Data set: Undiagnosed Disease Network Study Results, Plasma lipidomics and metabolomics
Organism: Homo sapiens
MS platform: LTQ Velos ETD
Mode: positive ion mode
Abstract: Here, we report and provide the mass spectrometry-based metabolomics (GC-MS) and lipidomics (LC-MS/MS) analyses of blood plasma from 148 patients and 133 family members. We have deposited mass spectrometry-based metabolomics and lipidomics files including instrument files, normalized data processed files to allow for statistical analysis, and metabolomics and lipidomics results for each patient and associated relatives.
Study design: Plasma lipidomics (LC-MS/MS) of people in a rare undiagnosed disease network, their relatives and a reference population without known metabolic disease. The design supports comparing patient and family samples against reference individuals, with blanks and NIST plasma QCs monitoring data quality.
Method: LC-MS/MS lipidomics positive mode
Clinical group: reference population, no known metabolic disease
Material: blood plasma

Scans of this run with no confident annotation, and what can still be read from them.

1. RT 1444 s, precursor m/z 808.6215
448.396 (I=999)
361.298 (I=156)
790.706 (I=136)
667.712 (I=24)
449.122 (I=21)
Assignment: Ion formula C47H87NO7P+; adduct and structure open. A better scan would help confirm this.

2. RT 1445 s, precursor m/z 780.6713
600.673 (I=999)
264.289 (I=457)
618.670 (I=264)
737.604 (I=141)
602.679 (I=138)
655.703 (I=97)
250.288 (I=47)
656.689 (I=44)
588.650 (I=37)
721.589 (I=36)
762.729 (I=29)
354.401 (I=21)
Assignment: Ion formula C47H90NO7+; adduct and structure open. A better scan would help confirm this.

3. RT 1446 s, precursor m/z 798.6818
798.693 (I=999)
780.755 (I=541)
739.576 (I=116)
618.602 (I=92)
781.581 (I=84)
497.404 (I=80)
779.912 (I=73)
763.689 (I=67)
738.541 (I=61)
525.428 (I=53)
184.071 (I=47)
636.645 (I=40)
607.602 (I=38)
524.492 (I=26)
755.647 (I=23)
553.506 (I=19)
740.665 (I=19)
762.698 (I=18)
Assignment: Ion formula C47H92NO8+; adduct and structure open. A better scan would help confirm this.

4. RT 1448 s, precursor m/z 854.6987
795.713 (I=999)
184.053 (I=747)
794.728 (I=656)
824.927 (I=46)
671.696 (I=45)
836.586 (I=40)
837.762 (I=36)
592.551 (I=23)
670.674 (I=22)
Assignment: Tentative composition C50H97NO7P+. A better scan would help confirm this.

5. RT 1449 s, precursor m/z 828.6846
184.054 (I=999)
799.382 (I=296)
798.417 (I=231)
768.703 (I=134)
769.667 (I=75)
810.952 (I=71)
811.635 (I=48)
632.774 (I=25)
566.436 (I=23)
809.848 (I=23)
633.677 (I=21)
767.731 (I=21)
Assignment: Ion formula C48H95NO7P+; adduct and structure open. A better scan would help confirm this. Some main peaks are unassigned, so the spectrum may be mixed.

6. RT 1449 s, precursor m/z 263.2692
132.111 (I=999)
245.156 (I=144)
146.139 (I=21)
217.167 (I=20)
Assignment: Tentative composition C14H35N2O2+. A better scan would help confirm this. Some main peaks are unassigned, so the spectrum may be mixed.

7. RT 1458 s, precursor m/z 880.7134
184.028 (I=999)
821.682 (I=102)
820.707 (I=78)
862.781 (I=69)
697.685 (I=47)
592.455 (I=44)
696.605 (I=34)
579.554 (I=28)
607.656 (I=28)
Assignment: Tentative composition C52H99NO7P+. A better scan would help confirm this. Estimated probability 0.73.
Peaks:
  821.682: C50H94O6P+ (C2H5NO lost)
  697.685: C48H89O2+ (C4H10NO5P lost)
  184.028: C8H9O3P+•

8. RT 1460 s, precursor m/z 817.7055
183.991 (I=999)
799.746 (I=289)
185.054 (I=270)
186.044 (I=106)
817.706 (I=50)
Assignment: Tentative composition C47H96N2O6P+. What was isolated is the M+2 isotope of that ion.
